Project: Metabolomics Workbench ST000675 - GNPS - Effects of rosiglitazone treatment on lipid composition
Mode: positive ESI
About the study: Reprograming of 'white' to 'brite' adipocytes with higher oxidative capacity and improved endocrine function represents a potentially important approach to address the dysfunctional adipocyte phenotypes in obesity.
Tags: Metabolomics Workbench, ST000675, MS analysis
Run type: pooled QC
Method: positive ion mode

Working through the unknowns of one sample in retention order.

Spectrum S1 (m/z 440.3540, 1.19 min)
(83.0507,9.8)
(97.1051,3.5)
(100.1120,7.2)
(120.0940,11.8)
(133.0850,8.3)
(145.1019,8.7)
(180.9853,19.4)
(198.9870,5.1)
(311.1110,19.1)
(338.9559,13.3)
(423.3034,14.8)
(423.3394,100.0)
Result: Small ions: 145.1019 C11H13+, 100.1120 C6H14N+.

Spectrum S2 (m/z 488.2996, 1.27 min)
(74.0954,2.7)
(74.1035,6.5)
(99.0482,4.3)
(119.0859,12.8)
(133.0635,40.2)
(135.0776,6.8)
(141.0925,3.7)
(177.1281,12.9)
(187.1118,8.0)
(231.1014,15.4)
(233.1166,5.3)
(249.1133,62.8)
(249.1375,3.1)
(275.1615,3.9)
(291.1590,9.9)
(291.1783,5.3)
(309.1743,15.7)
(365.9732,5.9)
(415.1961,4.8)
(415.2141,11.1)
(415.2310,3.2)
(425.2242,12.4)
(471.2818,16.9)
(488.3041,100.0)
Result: Ion formula probably C28H42NO6+. Estimated probability 0.89.
Peak formulas, by exact mass: 119.0859 C9H11+; 177.1281 C12H17O+; 187.1118 C13H15O+; 231.1014 C14H15O3+; 233.1166 C14H17O3+; 249.1133 C14H17O4+; 291.1590 C17H23O4+ (loss of C11H19NO2); 309.1743 C20H23NO2+•; 415.2141 C24H31O6+ (loss of C4H11N); 488.3041 C28H42NO6+ (precursor)

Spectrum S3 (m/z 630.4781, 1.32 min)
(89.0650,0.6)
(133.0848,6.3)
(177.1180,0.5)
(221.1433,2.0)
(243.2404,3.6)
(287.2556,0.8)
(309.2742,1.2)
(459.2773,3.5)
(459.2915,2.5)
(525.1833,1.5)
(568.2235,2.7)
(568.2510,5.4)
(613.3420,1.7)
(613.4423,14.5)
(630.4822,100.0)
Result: Ion formula probably C31H68NO11+. This spectrum alone may not be enough to confirm it.
